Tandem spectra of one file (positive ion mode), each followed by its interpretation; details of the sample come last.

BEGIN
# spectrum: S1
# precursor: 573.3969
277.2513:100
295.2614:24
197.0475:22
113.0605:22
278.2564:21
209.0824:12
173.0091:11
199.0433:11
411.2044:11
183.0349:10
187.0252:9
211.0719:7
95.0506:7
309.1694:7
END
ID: Low-mass fragments fit 173.0091 C6H5O6+, 113.0605 C6H9O2+. Retention time: 11.2 min.

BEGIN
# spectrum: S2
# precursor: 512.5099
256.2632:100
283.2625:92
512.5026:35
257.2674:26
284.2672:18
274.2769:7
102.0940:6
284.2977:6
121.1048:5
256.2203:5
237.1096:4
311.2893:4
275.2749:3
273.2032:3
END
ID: Ion formula probably C32H66NO3+. This scan alone may not settle the call. Confidence 0.85. Retention time: 12.3 min.
Assigned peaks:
512.5026 = precursor
283.2625 = C18H35O2+
256.2632 = C16H34NO+

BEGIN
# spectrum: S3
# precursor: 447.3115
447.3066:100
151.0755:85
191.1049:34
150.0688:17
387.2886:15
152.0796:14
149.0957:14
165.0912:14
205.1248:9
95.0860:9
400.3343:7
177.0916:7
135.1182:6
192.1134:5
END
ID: Ion formula probably C25H44NaO5+. Another ion of the same compound would help confirm this. Confidence 0.59. Retention time: 11.9 min.
Assigned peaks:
447.3066 = precursor
387.2886 = C23H40NaO3+
191.1049 = C10H16NaO2+
177.0916 = C11H13O2+
165.0912 = C10H13O2+
151.0755 = C9H11O2+
149.0957 = C10H13O+
95.0860 = C7H11+

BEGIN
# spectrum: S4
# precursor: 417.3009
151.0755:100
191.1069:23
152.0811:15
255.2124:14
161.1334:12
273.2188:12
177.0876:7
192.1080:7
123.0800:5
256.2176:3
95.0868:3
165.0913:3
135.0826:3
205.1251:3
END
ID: Tentative formulas, best first: C24H42NaO4+, score 0.13. Low-mass fragments fit 161.1334 C12H17+. Retention time: 12.6 min.

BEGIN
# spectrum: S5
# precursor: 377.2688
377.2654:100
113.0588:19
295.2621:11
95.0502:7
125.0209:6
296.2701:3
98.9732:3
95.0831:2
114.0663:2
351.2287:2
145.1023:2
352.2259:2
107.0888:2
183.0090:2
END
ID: C21H38NaO4+; most likely C21H38O4 as [M+Na]+. No structure assigned. This scan alone may not settle the call. Confidence 0.90. Retention time: 11.2 min.
Assigned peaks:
377.2654 = precursor
145.1023 = C11H13+
125.0209 = C4H6NaO3+
95.0502 = C6H7O+

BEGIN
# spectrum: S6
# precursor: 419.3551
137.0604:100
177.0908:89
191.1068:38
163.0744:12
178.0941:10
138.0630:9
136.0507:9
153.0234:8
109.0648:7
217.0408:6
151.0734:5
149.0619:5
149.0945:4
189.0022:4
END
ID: Tentative formulas, best first: C27H47O3+, score 0.78. If C27H47O3+: main product ions: 191.1068 C12H15O2+, 177.0908 C11H13O2+, 137.0604 C8H9O2+, 109.0648 C7H9O+. Retention time: 12.2 min.

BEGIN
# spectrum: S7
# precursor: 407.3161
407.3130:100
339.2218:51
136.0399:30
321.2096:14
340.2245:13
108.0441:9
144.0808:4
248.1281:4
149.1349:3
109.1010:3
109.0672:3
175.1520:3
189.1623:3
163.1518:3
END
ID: Composition C23H44NaO4+; not identified further. Another ion of the same compound would help confirm this. Much of the strong signal is not assigned to this ion. Retention time: 11.9 min.

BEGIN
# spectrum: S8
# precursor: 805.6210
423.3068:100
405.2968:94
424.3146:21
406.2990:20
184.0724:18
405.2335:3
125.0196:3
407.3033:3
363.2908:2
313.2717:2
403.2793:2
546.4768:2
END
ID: Ion formula probably C46H86NaO9+. Another ion of the same compound would help confirm this. Confidence 0.63. Retention time: 12.7 min.
Assigned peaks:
405.2968 = C23H42NaO4+
184.0724 = C9H12O4+•

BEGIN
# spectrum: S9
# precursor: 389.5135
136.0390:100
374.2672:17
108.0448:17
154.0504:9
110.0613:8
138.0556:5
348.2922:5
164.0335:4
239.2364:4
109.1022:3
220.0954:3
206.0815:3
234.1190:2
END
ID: Low-mass fragments fit 154.0504 C7H8NO3+, 138.0556 C7H8NO2+, 108.0448 C6H6NO+. Retention time: 11.4 min.

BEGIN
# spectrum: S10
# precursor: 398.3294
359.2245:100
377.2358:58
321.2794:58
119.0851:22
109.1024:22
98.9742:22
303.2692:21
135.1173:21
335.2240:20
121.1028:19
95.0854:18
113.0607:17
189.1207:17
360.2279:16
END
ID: C23H44NO4+; most likely C23H40O4 as [M+NH4]+. No structure assigned. Retention time: 11.2 min.

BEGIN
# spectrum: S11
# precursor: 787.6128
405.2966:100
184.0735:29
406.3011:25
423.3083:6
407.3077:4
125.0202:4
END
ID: C46H84NaO8+; most likely C23H42O4 as [2M+Na]+. No structure assigned. Another ion of the same compound would help confirm this. Confidence 0.71. Retention time: 12.7 min.
Assigned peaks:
423.3083 = C23H44NaO5+
405.2966 = C23H42NaO4+
184.0735 = C9H12O4+•

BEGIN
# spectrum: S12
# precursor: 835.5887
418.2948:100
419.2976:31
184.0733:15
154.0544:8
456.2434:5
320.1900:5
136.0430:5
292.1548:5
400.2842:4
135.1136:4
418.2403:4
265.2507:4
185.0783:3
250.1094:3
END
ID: Tentatively the lipid FA 18:1 amide of 5-aminosalicylic acid (C25H39NO4, [2M+H]+). Another ion of the same compound would help confirm this. Confidence 0.52. Retention time: 11.7 min.
Assigned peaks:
418.2948 = C25H40NO4+
400.2842 = C25H38NO3+
292.1548 = C16H22NO4+
184.0733 = C9H12O4+•
135.1136 = C5H15N2O2+

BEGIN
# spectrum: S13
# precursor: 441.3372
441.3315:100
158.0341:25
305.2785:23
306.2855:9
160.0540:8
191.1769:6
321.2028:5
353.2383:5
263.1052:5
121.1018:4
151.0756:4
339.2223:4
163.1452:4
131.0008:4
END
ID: Low-mass fragments fit 121.1018 C9H13+. Retention time: 11.9 min.

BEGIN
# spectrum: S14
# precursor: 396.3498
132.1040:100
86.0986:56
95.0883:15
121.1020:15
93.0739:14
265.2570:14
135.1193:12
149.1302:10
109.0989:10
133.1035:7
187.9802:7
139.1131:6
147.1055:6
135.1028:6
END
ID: Composition C24H46NO3+; not identified further. This scan alone may not settle the call. Much of the strong signal is not assigned to this ion. Retention time: 11.8 min.

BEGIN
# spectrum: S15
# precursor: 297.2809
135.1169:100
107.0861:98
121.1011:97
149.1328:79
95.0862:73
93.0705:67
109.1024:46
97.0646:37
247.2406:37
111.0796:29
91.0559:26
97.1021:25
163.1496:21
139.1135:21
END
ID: C19H37O2+; most likely C19H36O2 as [M+H]+. No structure assigned. Class: Fatty Acyls. Confidence 0.81. Retention time: 11.2 min.
Assigned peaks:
149.1328 = C11H17+
135.1169 = C10H15+
121.1011 = C9H13+
111.0796 = C7H11O+
107.0861 = C8H11+
97.1021 = C7H13+
97.0646 = C6H9O+
95.0862 = C7H11+
93.0705 = C7H9+

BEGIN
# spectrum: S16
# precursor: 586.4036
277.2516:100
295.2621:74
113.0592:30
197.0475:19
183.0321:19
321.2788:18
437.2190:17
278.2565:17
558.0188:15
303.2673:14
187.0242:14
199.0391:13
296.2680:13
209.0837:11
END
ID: Unknown. Retention time: 11.2 min.

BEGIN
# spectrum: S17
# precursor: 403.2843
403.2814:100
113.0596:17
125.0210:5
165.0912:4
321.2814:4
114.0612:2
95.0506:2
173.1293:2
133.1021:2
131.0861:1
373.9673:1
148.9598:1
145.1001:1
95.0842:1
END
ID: Low-mass fragments fit 133.1021 C10H13+, 131.0861 C10H11+. Retention time: 11.6 min.

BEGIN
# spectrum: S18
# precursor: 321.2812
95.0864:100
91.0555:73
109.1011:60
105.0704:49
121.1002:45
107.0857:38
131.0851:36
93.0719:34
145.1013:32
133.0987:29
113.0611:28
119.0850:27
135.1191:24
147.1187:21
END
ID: C21H37O2+; most likely C21H36O2 as [M+H]+. No structure assigned. Confidence 0.88. Retention time: 11.2 min.
Assigned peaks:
145.1013 = C11H13+
131.0851 = C10H11+
119.0850 = C9H11+
109.1011 = C8H13+
107.0857 = C8H11+
105.0704 = C8H9+
95.0864 = C7H11+
Candidates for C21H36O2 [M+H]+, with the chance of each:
pregnanediol, CC(O)C1CCC2C3CCC4CC(O)CCC4(C)C3CCC12C: 0.10
bolasterone m, CC1CC2CC(O)CCC2(C)C2CCC3(C)C(CCC3(C)O)C12: 0.06
CC12CCCC(CO)C1CCC1C2CCC2(C)C1CCC2(C)O: 0.04
not listed: 0.80

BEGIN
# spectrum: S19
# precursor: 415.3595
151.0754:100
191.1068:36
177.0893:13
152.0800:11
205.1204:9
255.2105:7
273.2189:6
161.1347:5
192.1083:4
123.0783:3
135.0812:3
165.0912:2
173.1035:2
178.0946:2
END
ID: Tentative formulas, best first: C28H47O2+, score 0.79. If C28H47O2+: fragments: 255.2105 C19H27+, 191.1068 C12H15O2+, 151.0754 C9H11O2+. Retention time: 12.5 min.

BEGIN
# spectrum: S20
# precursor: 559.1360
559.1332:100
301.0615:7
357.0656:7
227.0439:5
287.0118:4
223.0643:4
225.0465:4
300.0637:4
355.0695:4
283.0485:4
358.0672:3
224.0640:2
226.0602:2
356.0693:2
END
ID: Reads as siloxane background ion. This scan alone may not settle the call. Confidence 0.93. Retention time: 12.2 min.

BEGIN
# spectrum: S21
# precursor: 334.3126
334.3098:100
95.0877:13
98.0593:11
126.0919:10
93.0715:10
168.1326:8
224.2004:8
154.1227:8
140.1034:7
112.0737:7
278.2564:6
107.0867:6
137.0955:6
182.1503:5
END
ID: Ion formula probably C22H40NO+. Retention time: 12.2 min.

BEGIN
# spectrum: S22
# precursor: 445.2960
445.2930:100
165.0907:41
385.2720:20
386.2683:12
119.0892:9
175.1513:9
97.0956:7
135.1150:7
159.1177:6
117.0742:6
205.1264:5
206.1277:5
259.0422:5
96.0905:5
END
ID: Ion formula probably C25H42NaO5+. This scan alone may not settle the call. Confidence 0.70. Retention time: 12.5 min.
Assigned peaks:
445.2930 = precursor
385.2720 = C23H38NaO3+
165.0907 = C10H13O2+
159.1177 = C12H15+

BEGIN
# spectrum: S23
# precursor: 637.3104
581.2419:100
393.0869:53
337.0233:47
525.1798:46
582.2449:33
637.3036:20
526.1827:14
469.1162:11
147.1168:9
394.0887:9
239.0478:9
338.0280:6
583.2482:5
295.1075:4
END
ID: Ion formula probably C33H51O8P2+. Confidence 0.58. Retention time: 11.9 min.
Assigned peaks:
637.3036 = precursor
581.2419 = C29H43O8P2+
525.1798 = C25H35O8P2+
469.1162 = C21H27O8P2+
393.0869 = C15H23O8P2+
337.0233 = C11H15O8P2+
239.0478 = C11H12O4P+
147.1168 = C11H15+
Candidates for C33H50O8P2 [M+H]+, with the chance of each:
CC(C)(C)c1ccc(OP2(=O)OCC3(CO2)COP(=O)(Oc2ccc(C(C)(C)C)cc2C(C)(C)C)OC3)c(C(C)(C)C)c1: 0.47
not listed: 0.53

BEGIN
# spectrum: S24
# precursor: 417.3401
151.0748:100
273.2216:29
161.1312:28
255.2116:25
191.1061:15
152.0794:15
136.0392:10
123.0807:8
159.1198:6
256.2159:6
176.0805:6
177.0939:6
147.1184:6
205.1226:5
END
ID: [M+H]+ of C27H44O3; a weak lead is Tigogenin, CC1CCC2(OC1)OC1CC3C4CCC5CC(O)CCC5(C)C4CCC3(C)C1C2C or something close to it. Class: Prenol lipids. This scan alone may not settle the call. Confidence 0.69. Retention time: 12.6 min.
Assigned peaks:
273.2216 = C19H29O+
255.2116 = C19H27+
205.1226 = C13H17O2+
191.1061 = C12H15O2+
151.0748 = C9H11O2+
123.0807 = C8H11O+
Candidates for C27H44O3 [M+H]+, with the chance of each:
Tigogenin, CC1CCC2(OC1)OC1CC3C4CCC5CC(O)CCC5(C)C4CCC3(C)C1C2C: 0.34
CC1CCC2(OC1)OC1CC3C4CCC5CCC(O)CC5(C)C4CCC3(C)C1C2C: 0.19
CC1CCC2(OC1)OC1CC3C4CCC5CCCCC5(C)C4CC(O)C3(C)C1C2C: 0.06
CC1=C(CCC(C)CO)OC2CC3C4CCC5CC(O)CCC5(C)C4CCC3(C)C12: 0.05
not listed: 0.36

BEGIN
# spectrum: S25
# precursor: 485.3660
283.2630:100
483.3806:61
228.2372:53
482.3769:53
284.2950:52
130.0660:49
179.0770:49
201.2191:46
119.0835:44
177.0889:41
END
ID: Ion formula probably C29H50NaO4+. Another ion of the same compound would help confirm this. Retention time: 11.7 min.

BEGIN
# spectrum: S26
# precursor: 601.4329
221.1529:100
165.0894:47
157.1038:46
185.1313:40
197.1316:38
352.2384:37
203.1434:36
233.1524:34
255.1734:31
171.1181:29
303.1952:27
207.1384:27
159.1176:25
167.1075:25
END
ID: Composition C40H57O4+; not identified further. This scan alone may not settle the call. Confidence 0.91. Retention time: 11.4 min.
Assigned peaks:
352.2384 = C24H32O2+•
303.1952 = C19H27O3+
255.1734 = C18H23O+
221.1529 = C14H21O2+
207.1384 = C13H19O2+
203.1434 = C14H19O+
167.1075 = C10H15O2+
159.1176 = C12H15+

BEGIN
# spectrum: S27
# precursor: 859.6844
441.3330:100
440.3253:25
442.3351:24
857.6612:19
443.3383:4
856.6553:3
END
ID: Ion formula probably C54H92NaO6+. Class: Steroids and steroid derivatives. Confidence 0.88. Retention time: 11.9 min.
Assigned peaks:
441.3330 = C27H46NaO3+
440.3253 = C27H45NaO3+•

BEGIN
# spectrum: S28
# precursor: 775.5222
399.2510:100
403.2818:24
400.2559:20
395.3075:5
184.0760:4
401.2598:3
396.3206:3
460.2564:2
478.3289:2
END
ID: Ion formula probably C46H72NaO8+. Confidence 0.60. Retention time: 11.5 min.
Assigned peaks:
403.2818 = C23H40NaO4+
399.2510 = C23H36NaO4+

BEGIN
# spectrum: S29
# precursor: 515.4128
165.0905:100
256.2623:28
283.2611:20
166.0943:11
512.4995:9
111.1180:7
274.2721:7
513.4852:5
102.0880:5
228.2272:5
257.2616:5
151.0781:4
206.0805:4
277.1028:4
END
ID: Ion formula probably C33H55O4+. Confidence 0.85. Retention time: 12.8 min.
Assigned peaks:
165.0905 = C10H13O2+

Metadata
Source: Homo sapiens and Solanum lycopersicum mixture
MS platform: maXis
Sample metadata: material: mixture of human serum (NIST SRM 1950), human fecal extracts and tomato seedling extract; extract: 70/30 methanol/water, SPE Oasis HLB; serum percent: 50
Study: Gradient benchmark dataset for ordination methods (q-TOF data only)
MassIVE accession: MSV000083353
